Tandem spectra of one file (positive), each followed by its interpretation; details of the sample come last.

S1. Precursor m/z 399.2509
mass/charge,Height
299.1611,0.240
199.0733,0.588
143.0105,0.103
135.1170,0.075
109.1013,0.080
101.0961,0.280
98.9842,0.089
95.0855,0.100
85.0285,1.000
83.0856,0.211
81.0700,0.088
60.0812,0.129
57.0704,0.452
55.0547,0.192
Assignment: [M+H]+ of C18H39O7P, probably Tri(butoxyethyl)phosphate, CCCCOCCOP(=O)(OCCOCCCC)OCCOCCCC. Observed at 320 s.
Chance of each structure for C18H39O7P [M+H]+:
Tri(butoxyethyl)phosphate, CCCCOCCOP(=O)(OCCOCCCC)OCCOCCCC, p=85%
none of these, p=15%

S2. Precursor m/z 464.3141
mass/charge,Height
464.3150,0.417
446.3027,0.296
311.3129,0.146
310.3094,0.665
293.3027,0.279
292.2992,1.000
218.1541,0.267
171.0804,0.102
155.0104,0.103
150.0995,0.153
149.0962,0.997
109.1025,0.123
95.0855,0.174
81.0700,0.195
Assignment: Neutral losses: H2O to 446.3027. Fragments: 292.2992 C20H38N+, 149.0962 C10H13O+. Likely the lipid LPE O-18:2 (C23H46NO6P, [M+H]+). Observed at 319 s.

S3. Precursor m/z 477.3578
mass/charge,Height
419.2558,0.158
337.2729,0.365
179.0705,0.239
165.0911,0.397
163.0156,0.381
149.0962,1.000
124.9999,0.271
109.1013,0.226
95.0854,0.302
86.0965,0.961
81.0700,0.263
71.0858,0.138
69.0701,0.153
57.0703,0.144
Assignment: Low-mass fragments fit 95.0854 C7H11+, 86.0965 C5H12N+, 81.0700 C6H9+. Possible markers: 86.0965 (leucine or isoleucine immonium). No formula scored well. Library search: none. Observed at 310 s.

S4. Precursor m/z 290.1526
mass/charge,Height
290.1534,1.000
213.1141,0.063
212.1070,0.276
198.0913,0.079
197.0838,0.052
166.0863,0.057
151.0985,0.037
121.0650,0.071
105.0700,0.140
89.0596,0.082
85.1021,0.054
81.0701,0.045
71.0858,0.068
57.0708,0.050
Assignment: Neutral losses: C6H6 to 212.1070. Tentative formulas, best first: C20H20NO+ (78% of fragment height). If right, neutral C20H19NO, [M+H]+. If C20H20NO+: main product ions: 212.1070 C14H14NO+, 105.0700 C8H9+. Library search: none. Observed at 311 s.

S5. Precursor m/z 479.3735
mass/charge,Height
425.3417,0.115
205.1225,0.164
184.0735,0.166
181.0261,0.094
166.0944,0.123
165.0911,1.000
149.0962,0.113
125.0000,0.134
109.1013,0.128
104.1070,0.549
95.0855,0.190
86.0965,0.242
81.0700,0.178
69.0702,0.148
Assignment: Neutral losses: 3 H2O to 425.3417. Low-mass fragments fit 104.1070 C5H14NO+, 95.0855 C7H11+, 86.0965 C5H12N+. Possible markers: 104.1070 (choline). No formula scored well. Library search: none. Observed at 318 s.

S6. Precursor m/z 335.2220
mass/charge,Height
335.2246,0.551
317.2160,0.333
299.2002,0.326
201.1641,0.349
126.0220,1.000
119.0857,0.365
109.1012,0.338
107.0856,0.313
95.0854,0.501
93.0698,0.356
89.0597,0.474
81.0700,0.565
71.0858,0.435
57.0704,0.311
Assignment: Neutral losses: 2 H2O to 299.2002. Ion formula C20H31O4+; adduct and structure open. This scan alone may not settle the call. Observed at 308 s.
Chance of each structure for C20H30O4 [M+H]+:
CC1(C(=O)O)CCCC2(C)C3CC4OC(C)(C)C4(O)C=C3CCC12, p=6%
CC(C)C1=CC23CCC4C(C)(C(=O)O)CCCC4(C)C2CC1OO3, p=3%
9,13-Epidioxy-8(14)-abieten-18-oic acid, CC(C)C12C=C3CCC4C(C)(C(=O)O)CCCC4(C)C3(CC1)OO2, p=3%
none of these, p=88%

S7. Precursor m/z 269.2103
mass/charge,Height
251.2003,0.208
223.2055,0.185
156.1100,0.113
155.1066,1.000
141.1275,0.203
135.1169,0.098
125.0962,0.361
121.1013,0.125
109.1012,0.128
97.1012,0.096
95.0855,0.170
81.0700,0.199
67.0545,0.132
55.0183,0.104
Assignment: Neutral losses: H2O to 251.2003, CH2O2 to 223.2055. Assigned ions: 251.2003 C16H27O2+, 155.1066 C9H15O2+, 125.0962 C8H13O+. A weak lead: FA 16:2;O, C16H28O3, [M+H]+. Observed at 311 s.

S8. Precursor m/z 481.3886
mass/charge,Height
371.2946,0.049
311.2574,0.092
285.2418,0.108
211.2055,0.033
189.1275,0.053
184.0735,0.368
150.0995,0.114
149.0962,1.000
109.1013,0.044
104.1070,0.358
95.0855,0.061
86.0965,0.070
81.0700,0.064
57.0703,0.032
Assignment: Low-mass fragments fit 104.1070 C5H14NO+, 86.0965 C5H12N+, 81.0700 C6H9+. Possible markers: 104.1070 (choline). No formula scored well. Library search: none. Observed at 308 s.

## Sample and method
Source: Mus musculus
MS platform: Q-Exactive
Study design: Fecal pellets were collected repeatedly over several weeks from male LDLR knockout mice on a high-fat diet. Mice were housed either in a chamber with intermittent hypoxia (IHH) or on the counter in room air, with different exposure durations. The study looks at how the exposure changes the fecal metabolome over time.
Preparation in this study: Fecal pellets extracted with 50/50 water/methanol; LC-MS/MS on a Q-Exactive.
Treatment: intermittent hypoxia (IHH)
Genotype: LDLR knockout
Dose: 8 weeks
Medium: high-fat diet
Setting: In chamber
Extract: 50/50 water/methanol
Cage: 1
Latitude and longitude as deposited: 32.84 N, 117.26 W
Material: feces
Time: collection 17
Data set: Mouse Fecal Metabolites
Accession: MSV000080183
